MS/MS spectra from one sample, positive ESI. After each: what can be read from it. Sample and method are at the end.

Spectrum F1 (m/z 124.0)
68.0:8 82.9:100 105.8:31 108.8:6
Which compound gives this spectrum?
Likely inorganic or metal-containing ion. Confidence 0.65. Elutes at 22.7 min.

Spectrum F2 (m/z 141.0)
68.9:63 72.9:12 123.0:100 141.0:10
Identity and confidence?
Likely inorganic or metal-containing ion. Confidence 0.65. Elutes at 5.3 min.

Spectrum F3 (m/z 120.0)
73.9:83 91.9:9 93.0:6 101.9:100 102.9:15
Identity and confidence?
Likely inorganic or metal-containing ion. Confidence 0.65. Elutes at 4.5 min.

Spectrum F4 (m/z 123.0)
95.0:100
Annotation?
Likely inorganic or metal-containing ion. Confidence 0.65. Elutes at 23.3 min.

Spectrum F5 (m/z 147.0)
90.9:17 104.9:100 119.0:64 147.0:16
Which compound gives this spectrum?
Likely inorganic or metal-containing ion. Confidence 0.65. Elutes at 23.2 min.

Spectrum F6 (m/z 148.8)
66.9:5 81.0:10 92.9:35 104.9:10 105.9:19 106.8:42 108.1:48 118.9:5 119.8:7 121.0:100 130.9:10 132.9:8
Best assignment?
Likely inorganic or metal-containing ion. Confidence 0.65. Elutes at 24.1 min.

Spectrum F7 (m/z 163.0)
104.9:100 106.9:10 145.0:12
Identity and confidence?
Likely inorganic or metal-containing ion. Confidence 0.65. Elutes at 18.3 min.

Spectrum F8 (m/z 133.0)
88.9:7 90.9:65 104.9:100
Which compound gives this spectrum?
Likely inorganic or metal-containing ion. Confidence 0.65. Elutes at 23.2 min.

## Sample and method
Species: Echinacea purpurea
Acquired on: LTQ XL
Material: cone extract
Dataset: Analysis of botanicals and botanical supplements by LC-MS/MS-based molecular networking: approaches for annotating plant metabolites and authentication
